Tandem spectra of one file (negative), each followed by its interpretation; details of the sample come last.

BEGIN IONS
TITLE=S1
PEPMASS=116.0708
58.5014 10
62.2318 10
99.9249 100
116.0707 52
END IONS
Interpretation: The ion is C5H10NO2-. This scan alone may not settle the call. The spectrum may be mixed. Elutes at 1.2 min. Energy setting: 57.

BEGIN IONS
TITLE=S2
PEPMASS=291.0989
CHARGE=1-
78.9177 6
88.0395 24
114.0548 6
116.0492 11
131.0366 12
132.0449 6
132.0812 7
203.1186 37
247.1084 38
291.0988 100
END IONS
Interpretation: Tentative composition C14H15N2O5-. (p = 0.56). Elutes at 1.2 min. Energy setting: 57.
Peaks: 291.0988: C14H15N2O5- (precursor) | 247.1084: C13H15N2O3- | 203.1186: C12H15N2O- | 132.0812: C9H10N- | 132.0449: C8H6NO- | 116.0492: C8H6N- | 114.0548: C5H8NO2- | 88.0395: C3H6NO2-

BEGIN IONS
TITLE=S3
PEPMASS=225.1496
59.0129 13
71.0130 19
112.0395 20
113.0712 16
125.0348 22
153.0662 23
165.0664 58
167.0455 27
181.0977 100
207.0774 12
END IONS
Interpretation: Unknown. The spectrum may be mixed. Elutes at 1.1 min. Energy setting: 57.

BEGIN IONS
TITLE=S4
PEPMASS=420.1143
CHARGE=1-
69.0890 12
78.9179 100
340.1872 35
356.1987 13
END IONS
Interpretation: Tentative composition C17H23BrN7O-. (p = 0.52). Elutes at 1.2 min. Energy setting: 57.
Peaks: 340.1872: C17H22N7O- | 78.9179: Br-

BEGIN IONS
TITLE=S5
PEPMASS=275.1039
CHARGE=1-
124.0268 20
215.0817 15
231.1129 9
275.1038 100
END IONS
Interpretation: Tentative composition C14H15N2O4-. This scan alone may not settle the call. (p = 0.76). Elutes at 1.1 min. Energy setting: 57.
Peaks: 275.1038: C14H15N2O4- (precursor) | 231.1129: C13H15N2O2- | 215.0817: C12H11N2O2-

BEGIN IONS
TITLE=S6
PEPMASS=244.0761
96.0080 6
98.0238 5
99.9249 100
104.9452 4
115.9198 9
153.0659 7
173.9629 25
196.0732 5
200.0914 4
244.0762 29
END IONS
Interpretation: Likely formula C9H15N3O3S ([M-H]-, ion C9H14N3O3S-). Some main peaks are unassigned, so the spectrum may be mixed. Elutes at 1.1 min. Energy setting: 57.

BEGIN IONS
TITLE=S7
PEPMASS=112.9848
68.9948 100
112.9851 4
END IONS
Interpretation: Likely Trifluoroacetic acid, O=C(O)C(F)(F)F (C2HF3O2, [M-H]-). Class: Carboxylic acids and derivatives. This scan alone may not settle the call. (p = 0.78). Elutes at 1.2 min. Energy setting: 57.
Possible structures for C2HF3O2 [M-H]- (probability): 0.78 Trifluoroacetic acid, O=C(O)C(F)(F)F | 0.22 not listed
Peaks: 112.9851: C2F3O2- (precursor) | 68.9948: CF3-

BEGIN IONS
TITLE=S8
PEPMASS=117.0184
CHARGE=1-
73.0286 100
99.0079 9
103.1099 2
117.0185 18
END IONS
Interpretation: Tentatively Succinic acid, O=C(O)CCC(=O)O or a related isomer (C4H6O4, [M-H]-). (p = 0.62). Elutes at 1.1 min. Energy setting: 57.
Possible structures for C4H6O4 [M-H]- (probability): 0.44 Succinic acid, O=C(O)CCC(=O)O | 0.56 not listed
Peaks: 117.0185: C4H5O4- (precursor) | 99.0079: C4H3O3- | 73.0286: C3H5O2-

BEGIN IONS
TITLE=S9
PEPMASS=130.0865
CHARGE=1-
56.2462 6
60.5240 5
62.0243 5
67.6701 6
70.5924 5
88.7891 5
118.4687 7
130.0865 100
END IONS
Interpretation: Tentative composition C6H12NO2-. This scan alone may not settle the call. Elutes at 1.2 min. Energy setting: 57.

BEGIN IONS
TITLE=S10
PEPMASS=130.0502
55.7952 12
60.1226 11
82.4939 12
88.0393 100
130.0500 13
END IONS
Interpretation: The ion is C5H8NO3-. This scan alone may not settle the call. (p = 0.98) The spectrum may be mixed. Elutes at 1.2 min. Energy setting: 57.
Possible structures for C5H9NO3 [M-H]- (probability): 0.20 N-acetylalanine, CC(=O)NC(C)C(=O)O | 0.07 N-Acetyl-beta-alanine, CC(=O)NCCC(=O)O | 0.73 not listed
Peaks: 130.0500: C5H8NO3- (precursor) | 88.0393: C3H6NO2-

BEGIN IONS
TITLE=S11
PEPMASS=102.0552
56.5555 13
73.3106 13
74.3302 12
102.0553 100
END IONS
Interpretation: The ion is C4H8NO2-. Possibly formed in the source. Elutes at 1.2 min. Energy setting: 57.

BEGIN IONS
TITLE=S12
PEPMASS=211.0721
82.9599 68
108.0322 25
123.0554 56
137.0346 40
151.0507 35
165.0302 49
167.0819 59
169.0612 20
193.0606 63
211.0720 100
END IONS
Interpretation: Neutral losses: H2O to 193.0606, CO2 to 167.0819, C2H6O to 165.0302, C2H4O2 to 151.0507. Elutes at 1.1 min. Energy setting: 57.

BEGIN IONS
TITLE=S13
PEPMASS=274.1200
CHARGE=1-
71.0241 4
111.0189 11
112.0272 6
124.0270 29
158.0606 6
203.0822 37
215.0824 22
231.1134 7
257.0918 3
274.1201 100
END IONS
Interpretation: [M-H]- of C14H17N3O3; probably Cyclo(S-Phe-S-Gln), NC(=O)CCC1NC(=O)C(Cc2ccccc2)NC1=O or a near isomer. Class: Carboxylic acids and derivatives. (p = 0.71). Elutes at 1.2 min. Energy setting: 57.
Possible structures for C14H17N3O3 [M-H]- (probability): 0.71 Cyclo(S-Phe-S-Gln), NC(=O)CCC1NC(=O)C(Cc2ccccc2)NC1=O | 0.29 not listed
Peaks: 274.1201: C14H16N3O3- (precursor) | 257.0918: C14H13N2O3- | 231.1134: C13H15N2O2- | 215.0824: C12H11N2O2- | 203.0822: C11H11N2O2- | 158.0606: C10H8NO- | 111.0189: C4H3N2O2- | 71.0241: C2H3N2O-

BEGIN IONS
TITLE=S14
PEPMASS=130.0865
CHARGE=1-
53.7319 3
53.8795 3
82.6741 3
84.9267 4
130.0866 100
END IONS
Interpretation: Tentative composition C6H12NO2-. This scan alone may not settle the call. Elutes at 1.1 min. Energy setting: 57.

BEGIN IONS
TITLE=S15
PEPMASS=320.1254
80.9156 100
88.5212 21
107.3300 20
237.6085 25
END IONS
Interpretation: The ion is C15H18N3O5-. Another ion of the same compound would help confirm this. Some main peaks are unassigned, so the spectrum may be mixed. Elutes at 1.2 min. Energy setting: 57.

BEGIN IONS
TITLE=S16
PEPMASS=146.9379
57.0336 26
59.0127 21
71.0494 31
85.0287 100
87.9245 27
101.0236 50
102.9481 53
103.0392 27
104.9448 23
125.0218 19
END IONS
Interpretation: Neutral losses: CO2 to 102.9481. The spectrum may be mixed. Elutes at 1.2 min. Energy setting: 57.

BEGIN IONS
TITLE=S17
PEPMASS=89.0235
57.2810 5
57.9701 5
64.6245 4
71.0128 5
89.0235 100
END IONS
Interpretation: Tentative composition C3H5O3-. Possibly formed in the source. Elutes at 1.1 min. Energy setting: 57.

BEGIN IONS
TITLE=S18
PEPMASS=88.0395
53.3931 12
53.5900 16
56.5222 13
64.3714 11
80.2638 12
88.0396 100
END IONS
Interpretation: Tentative composition C3H6NO2-. Possibly formed in the source. Elutes at 1.2 min. Energy setting: 57.

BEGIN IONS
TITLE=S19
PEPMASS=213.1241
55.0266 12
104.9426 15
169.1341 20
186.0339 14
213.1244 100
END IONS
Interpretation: Tentative composition C10H17N2O3-. Elutes at 1.2 min. Energy setting: 57.

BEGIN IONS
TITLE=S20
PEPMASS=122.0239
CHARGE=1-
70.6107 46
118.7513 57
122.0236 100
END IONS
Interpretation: Tentative composition C6H4NO2-. This scan alone may not settle the call. Some main peaks are unassigned, so the spectrum may be mixed. Elutes at 1.1 min. Energy setting: 57.

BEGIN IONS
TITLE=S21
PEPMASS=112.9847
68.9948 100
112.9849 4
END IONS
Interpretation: Likely Trifluoroacetic acid, O=C(O)C(F)(F)F (C2HF3O2, [M-H]-). Class: Carboxylic acids and derivatives. This scan alone may not settle the call. (p = 0.76). Elutes at 1.1 min. Energy setting: 57.
Possible structures for C2HF3O2 [M-H]- (probability): 0.76 Trifluoroacetic acid, O=C(O)C(F)(F)F | 0.24 not listed
Peaks: 112.9849: C2F3O2- (precursor) | 68.9948: CF3-

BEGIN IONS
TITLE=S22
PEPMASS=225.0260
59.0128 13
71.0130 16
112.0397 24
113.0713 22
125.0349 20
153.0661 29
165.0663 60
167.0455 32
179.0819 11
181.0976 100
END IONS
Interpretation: Not annotated. The spectrum may be mixed. Elutes at 1.1 min. Energy setting: 57.

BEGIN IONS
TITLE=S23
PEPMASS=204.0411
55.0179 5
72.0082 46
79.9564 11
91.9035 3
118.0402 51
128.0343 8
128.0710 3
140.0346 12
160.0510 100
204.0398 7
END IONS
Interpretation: Likely formula C9H7N3O3 ([M-H]-, ion C9H6N3O3-). (p = 0.88) The spectrum may be mixed. Elutes at 1.2 min. Energy setting: 57.
Peaks: 204.0398: C9H6N3O3- (precursor) | 160.0510: C8H6N3O- | 118.0402: C6H4N3- | 72.0082: C2H2NO2- | 55.0179: C3H3O-

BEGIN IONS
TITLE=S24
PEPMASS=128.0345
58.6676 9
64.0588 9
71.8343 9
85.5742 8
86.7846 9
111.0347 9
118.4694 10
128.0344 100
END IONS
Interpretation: The ion is C5H6NO3-. Possibly formed in the source. Elutes at 1.1 min. Energy setting: 57.

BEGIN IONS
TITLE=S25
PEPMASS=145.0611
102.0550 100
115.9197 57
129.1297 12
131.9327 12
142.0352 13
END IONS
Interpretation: Likely formula C5H10N2O3 ([M-H]-, ion C5H9N2O3-). (p = 0.86) The spectrum may be mixed. Elutes at 1.2 min. Energy setting: 57.
Possible structures for C5H10N2O3 [M-H]- (probability): 0.14 beta-Ureidoisobutyric acid, CC(CNC(N)=O)C(=O)O | 0.09 4-Ureido-butyric acid, NC(=O)NCCCC(=O)O | 0.03 N-carbamoyl-N-methyl-alanine, CC(C(=O)O)N(C)C(N)=O | 0.03 2-(carbamoylamino)butanoic acid, CCC(NC(N)=O)C(=O)O | 0.71 not listed
Peaks: 102.0550: C4H8NO2-

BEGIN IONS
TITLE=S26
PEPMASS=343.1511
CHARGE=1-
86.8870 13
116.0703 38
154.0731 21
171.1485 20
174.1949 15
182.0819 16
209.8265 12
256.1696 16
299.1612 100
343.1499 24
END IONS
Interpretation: Tentative composition C15H23N2O7-. (p = 0.71). Elutes at 1.1 min. Energy setting: 57.
Peaks: 343.1499: C15H23N2O7- (precursor) | 299.1612: C14H23N2O5- | 182.0819: C9H12NO3- | 171.1485: C9H19N2O- | 116.0703: C5H10NO2-

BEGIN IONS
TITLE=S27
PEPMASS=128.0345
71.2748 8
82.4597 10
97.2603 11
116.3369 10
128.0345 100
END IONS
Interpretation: Tentative composition C5H6NO3-. This scan alone may not settle the call. Elutes at 1.2 min. Energy setting: 57.

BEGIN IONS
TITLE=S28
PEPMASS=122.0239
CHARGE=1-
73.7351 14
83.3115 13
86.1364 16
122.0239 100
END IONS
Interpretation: Tentative composition C6H4NO2-. This scan alone may not settle the call. Elutes at 1.1 min. Energy setting: 57.

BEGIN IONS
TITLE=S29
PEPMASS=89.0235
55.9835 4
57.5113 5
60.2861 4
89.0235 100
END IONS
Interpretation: The ion is C3H5O3-. This scan alone may not settle the call. Elutes at 1.2 min. Energy setting: 57.

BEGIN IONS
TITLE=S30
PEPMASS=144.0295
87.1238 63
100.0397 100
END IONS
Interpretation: The ion is C5H6NO4-. This scan alone may not settle the call. (p = 0.93). Elutes at 1.1 min. Energy setting: 57.
Peaks: 100.0397: C4H6NO2-

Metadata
Mass spectrometer: Thermo Q Exactive HF hybrid Orbitrap
Study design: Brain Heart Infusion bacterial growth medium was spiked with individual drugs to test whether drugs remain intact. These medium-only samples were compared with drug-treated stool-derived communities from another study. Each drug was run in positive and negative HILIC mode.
Sample: run type: medium control; dose: 20 µM; medium: Brain Heart Infusion; material: bacterial growth medium; treatment: Tripelennaminehydrochloride
Study: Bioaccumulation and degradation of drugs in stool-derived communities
